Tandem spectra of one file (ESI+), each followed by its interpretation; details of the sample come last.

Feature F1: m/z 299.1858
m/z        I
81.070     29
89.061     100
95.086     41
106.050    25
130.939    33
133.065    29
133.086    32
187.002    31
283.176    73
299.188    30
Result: Tentative composition C16H27O5+. It comes off at 15.2 min.
Annotated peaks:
- 81.070 C6H9+
- 89.061 C4H9O2+
- 95.086 C7H11+
- 133.065 C9H9O+
- 133.086 C6H13O3+
- 299.188 precursor

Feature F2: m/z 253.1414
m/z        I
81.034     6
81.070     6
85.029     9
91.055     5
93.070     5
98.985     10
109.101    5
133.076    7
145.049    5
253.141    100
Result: Fragments with one fitting formula: 109.101 C8H13+, 85.029 C4H5O2+, 81.070 C6H9+. It comes off at 15.3 min.

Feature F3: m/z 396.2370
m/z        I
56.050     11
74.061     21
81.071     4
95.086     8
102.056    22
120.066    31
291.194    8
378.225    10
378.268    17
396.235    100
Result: Fragments with one fitting formula: 120.066 C4H10NO3+, 102.056 C4H8NO2+, 95.086 C7H11+, 81.071 C6H9+, 74.061 C3H8NO+, 56.050 C3H6N+. Candidate ion formulas, none certain: C19H35NNaO6+ (score 0.08, explains 76%). It comes off at 15.3 min.

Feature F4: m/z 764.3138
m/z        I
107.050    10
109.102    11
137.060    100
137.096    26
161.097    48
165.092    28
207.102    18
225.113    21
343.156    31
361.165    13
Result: C37H50NO16+; most likely C37H46O16 as [M+NH4]+. No structure assigned. It comes off at 15.3 min.
Annotated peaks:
- 107.050 C7H7O+
- 109.102 C8H13+
- 137.060 C8H9O2+
- 137.096 C9H13O+
- 161.097 C11H13O+
- 165.092 C10H13O2+
- 207.102 C12H15O3+
- 225.113 C12H17O4+
- 343.156 C20H23O5+

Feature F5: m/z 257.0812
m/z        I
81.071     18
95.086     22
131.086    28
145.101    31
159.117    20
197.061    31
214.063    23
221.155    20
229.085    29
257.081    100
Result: Ion formula C15H13O4+; adduct and structure open. It comes off at 15.4 min.

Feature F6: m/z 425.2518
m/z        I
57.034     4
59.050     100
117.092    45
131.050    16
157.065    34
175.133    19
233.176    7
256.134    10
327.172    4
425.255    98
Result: C21H38NaO7+; most likely C21H38O7 as [M+Na]+. No structure assigned. A better scan would help confirm this. It comes off at 15.4 min.
Annotated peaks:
- 59.050 C3H7O+
- 117.092 C6H13O2+
- 131.050 C9H7O+
- 157.065 C11H9O+
- 175.133 C9H19O3+
- 233.176 C12H25O4+
- 425.255 precursor

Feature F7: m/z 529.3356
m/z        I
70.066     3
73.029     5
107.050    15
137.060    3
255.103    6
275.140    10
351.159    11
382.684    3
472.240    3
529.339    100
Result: Fragments with one fitting formula: 107.050 C7H7O+, 73.029 C3H5O2+. It comes off at 15.4 min.

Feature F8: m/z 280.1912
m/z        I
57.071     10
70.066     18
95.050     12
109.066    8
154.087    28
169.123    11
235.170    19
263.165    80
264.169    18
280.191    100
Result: C16H26NO3+; most likely C16H25NO3 as [M+H]+. No structure assigned. It comes off at 15.5 min.
Chance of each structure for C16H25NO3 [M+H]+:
- CCCCCCCc1cc(O)c(C2CCCN2)c(=O)o1 (in silico): 0.10
- CCCCCCCC1=CC(=O)C2C(=O)NCCCC2O1 (in silico): 0.03
- something else: 0.87
Annotated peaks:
- 57.071 C4H9+
- 70.066 C4H8N+
- 95.050 C6H7O+
- 109.066 C7H9O+
- 154.087 C8H12NO2+
- 169.123 C10H17O2+
- 235.170 C15H23O2+ loss of CH3NO
- 263.165 C16H23O3+ loss of NH3
- 280.191 precursor

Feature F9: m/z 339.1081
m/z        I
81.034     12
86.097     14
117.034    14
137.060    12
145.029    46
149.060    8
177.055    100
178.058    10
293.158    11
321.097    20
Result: Neutral losses: C6H10O5 to 177.055. Fragments with one fitting formula: 86.097 C5H12N+, 81.034 C5H5O+. It comes off at 15.5 min.

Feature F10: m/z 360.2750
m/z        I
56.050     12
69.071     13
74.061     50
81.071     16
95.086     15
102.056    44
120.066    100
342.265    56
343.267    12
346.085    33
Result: C19H38NO5+; most likely C19H37NO5 as [M+H]+. No structure assigned. It comes off at 15.5 min.
Annotated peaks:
- 56.050 C3H6N+
- 69.071 C5H9+
- 74.061 C3H8NO+
- 81.071 C6H9+
- 95.086 C7H11+
- 102.056 C4H8NO2+
- 120.066 C4H10NO3+

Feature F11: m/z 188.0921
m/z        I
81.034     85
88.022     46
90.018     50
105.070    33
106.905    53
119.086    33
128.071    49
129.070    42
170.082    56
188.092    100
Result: Ion formula C8H14NO4+; adduct and structure open. It comes off at 15.6 min.

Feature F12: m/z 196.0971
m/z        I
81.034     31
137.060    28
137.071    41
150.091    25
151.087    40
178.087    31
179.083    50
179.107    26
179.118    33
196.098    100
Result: Tentative composition C10H14NO3+. This spectrum alone may not be enough to confirm it. It comes off at 15.7 min.
Annotated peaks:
- 81.034 C5H5O+
- 137.060 C8H9O2+ loss of C2H5NO
- 150.091 C9H12NO+ loss of CH2O2
- 178.087 C10H12NO2+ loss of H2O
- 196.098 precursor

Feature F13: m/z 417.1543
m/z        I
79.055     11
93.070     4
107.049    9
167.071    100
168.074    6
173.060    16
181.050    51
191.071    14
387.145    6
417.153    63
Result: Fragments with one fitting formula: 107.049 C7H7O+, 79.055 C6H7+. It comes off at 15.7 min.

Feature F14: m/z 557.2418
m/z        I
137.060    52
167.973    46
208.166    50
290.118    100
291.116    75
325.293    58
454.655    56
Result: Ion formula C34H34N2NaO4+; adduct and structure open. Another ion of the same compound would help confirm this. It comes off at 15.7 min.

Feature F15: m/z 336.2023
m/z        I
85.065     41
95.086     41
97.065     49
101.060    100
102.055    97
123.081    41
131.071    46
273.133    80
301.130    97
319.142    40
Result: Tentative composition C15H30NO7+. This spectrum alone may not be enough to confirm it. It comes off at 15.7 min.
Annotated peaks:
- 85.065 C5H9O+
- 95.086 C7H11+
- 97.065 C6H9O+
- 101.060 C5H9O2+
- 123.081 C8H11O+
- 131.071 C6H11O3+

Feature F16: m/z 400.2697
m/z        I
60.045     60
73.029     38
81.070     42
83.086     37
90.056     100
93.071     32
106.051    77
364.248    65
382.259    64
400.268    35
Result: C21H38NO6+; most likely C21H37NO6 as [M+H]+. No structure assigned. It comes off at 15.7 min.
Annotated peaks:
- 60.045 C2H6NO+
- 73.029 C3H5O2+
- 81.070 C6H9+
- 83.086 C6H11+
- 90.056 C3H8NO2+
- 93.071 C7H9+
- 106.051 C3H8NO3+
- 400.268 precursor

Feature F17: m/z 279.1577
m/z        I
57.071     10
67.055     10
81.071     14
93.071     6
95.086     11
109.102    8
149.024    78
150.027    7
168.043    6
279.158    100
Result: Tentative composition C14H24NaO4+. A better scan would help confirm this. It comes off at 15.8 min.

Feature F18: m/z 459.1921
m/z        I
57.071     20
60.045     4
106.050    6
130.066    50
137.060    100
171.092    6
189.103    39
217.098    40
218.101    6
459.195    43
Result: Fragments with one fitting formula: 130.066 C9H8N+, 106.050 C3H8NO3+. Possible markers: 130.066 (indole methylene). It comes off at 15.8 min.

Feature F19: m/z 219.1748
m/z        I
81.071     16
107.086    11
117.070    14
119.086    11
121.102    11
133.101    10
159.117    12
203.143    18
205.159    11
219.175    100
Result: Ion formula C15H23O+; adduct and structure open. It comes off at 15.8 min.
Annotated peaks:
- 81.071 C6H9+
- 107.086 C8H11+
- 117.070 C9H9+
- 119.086 C9H11+
- 121.102 C9H13+ loss of C6H10O
- 133.101 C10H13+ loss of C5H10O
- 159.117 C12H15+ loss of C3H8O
- 205.159 C14H21O+ loss of CH2
- 219.175 precursor

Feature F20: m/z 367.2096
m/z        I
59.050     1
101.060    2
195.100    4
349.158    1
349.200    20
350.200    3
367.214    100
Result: Neutral losses: H2O to 349.200. Candidate ion formulas, none certain: C18H32NaO6+ (score 0.80, explains 69%). Top candidate: [M+Na]+ of C18H32O6. Under C18H32NaO6+: assigned ions: 349.200 C18H30NaO5+, 195.100 C9H16NaO3+, 101.060 C5H9O2+. It comes off at 15.8 min.

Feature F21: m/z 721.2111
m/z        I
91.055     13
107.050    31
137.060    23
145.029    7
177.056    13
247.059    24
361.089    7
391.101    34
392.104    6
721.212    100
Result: Fragments with one fitting formula: 107.050 C7H7O+, 91.055 C7H7+. Possible markers: 91.055 (benzyl or tropylium). It comes off at 15.8 min.

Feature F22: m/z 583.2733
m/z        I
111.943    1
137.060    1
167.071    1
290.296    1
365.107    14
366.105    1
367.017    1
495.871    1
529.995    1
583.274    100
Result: Tentative composition C27H44NaO12+. Likely class: Prenol lipids. It comes off at 15.9 min.
Annotated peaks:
- 137.060 C8H9O2+
- 167.071 C9H11O3+
- 365.107 C12H22NaO11+
- 583.274 precursor

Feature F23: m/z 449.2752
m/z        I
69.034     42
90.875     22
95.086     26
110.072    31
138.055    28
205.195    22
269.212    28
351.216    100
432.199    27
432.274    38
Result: Ion formula C22H41O9+; adduct and structure open. Another ion of the same compound would help confirm this. It comes off at 15.9 min.

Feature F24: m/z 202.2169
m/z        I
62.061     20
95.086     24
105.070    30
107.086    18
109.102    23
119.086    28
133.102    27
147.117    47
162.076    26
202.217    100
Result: Tentative composition C12H28NO+. It comes off at 15.9 min.

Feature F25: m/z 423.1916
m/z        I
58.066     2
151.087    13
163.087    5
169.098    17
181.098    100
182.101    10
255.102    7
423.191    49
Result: Fragments with one fitting formula: 169.098 C8H13N2O2+, 151.087 C8H11N2O+. It comes off at 16.0 min.

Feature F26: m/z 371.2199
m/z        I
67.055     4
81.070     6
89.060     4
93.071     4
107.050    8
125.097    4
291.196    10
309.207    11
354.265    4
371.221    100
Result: C18H36KO5+; most likely C18H36O5 as [M+K]+. No structure assigned. Likely class: Fatty Acyls. Another ion of the same compound would help confirm this. It comes off at 16.0 min.
Annotated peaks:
- 67.055 C5H7+
- 81.070 C6H9+
- 93.071 C7H9+
- 107.050 C7H7O+
- 125.097 C8H13O+
- 371.221 precursor

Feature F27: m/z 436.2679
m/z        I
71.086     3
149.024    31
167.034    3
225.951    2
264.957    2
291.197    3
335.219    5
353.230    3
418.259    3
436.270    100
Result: Tentative composition C22H39NNaO6+. A better scan would help confirm this. It comes off at 16.0 min.
Annotated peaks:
- 71.086 C5H11+
- 149.024 C8H5O3+
- 167.034 C8H7O4+
- 291.197 C18H27O3+
- 418.259 C22H37NNaO5+ loss of H2O
- 436.270 precursor

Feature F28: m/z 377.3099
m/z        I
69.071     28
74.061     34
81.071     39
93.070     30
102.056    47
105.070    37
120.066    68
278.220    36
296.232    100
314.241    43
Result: Fragments with one fitting formula: 120.066 C4H10NO3+, 105.070 C8H9+, 102.056 C4H8NO2+, 93.070 C7H9+, 81.071 C6H9+, 74.061 C3H8NO+, 69.071 C5H9+. It comes off at 16.0 min.

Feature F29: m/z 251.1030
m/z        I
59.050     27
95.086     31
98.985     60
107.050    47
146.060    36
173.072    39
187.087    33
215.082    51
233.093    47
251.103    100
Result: Ion formula C12H15N2O4+; adduct and structure open. It comes off at 16.0 min.
Annotated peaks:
- 59.050 C3H7O+
- 95.086 C7H11+
- 107.050 C7H7O+
- 146.060 C9H8NO+
- 173.072 C10H9N2O+ loss of C2H6O3
- 187.087 C11H11N2O+ loss of CH2O2 + H2O
- 215.082 C12H11N2O2+ loss of 2 H2O
- 233.093 C12H13N2O3+ loss of H2O
- 251.103 precursor

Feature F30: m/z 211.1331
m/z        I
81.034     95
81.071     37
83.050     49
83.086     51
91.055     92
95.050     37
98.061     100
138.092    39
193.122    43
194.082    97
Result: Fragments with one fitting formula: 138.092 C8H12NO+, 95.050 C6H7O+, 91.055 C7H7+, 83.086 C6H11+, 83.050 C5H7O+, 81.071 C6H9+, 81.034 C5H5O+. Possible markers: 91.055 (benzyl or tropylium). It comes off at 16.1 min.

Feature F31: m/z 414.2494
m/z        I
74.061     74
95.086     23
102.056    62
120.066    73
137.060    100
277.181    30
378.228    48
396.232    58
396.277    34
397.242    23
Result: Tentative composition C21H36NO7+. It comes off at 16.1 min.
Annotated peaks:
- 74.061 C3H8NO+
- 95.086 C7H11+
- 102.056 C4H8NO2+
- 120.066 C4H10NO3+
- 137.060 C8H9O2+
- 277.181 C17H25O3+

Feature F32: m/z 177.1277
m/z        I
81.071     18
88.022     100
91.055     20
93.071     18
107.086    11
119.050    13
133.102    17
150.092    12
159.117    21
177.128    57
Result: Ion formula C12H17O+; adduct and structure open. It comes off at 16.1 min.
Annotated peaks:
- 81.071 C6H9+ loss of C6H8O
- 91.055 C7H7+ loss of C5H10O
- 93.071 C7H9+ loss of C5H8O
- 107.086 C8H11+ loss of C4H6O
- 119.050 C8H7O+ loss of C4H10
- 133.102 C10H13+ loss of C2H4O
- 159.117 C12H15+ loss of H2O
- 177.128 precursor

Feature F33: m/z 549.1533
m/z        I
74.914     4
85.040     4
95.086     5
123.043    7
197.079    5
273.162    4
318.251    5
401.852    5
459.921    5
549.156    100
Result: Ion formula C28H30KO9+; adduct and structure open. Another ion of the same compound would help confirm this. It comes off at 16.1 min.

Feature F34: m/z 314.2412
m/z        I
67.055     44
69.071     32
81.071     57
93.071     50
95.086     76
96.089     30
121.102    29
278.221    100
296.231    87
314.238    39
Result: C18H33O4+; most likely C18H32O4 as [M+H]+. No structure assigned. What was isolated is the M+1 isotope of that ion. It comes off at 16.1 min.

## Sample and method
Organism: Cyrtopodium glutiniferum
MS platform: Q Exactive Plus
Preparation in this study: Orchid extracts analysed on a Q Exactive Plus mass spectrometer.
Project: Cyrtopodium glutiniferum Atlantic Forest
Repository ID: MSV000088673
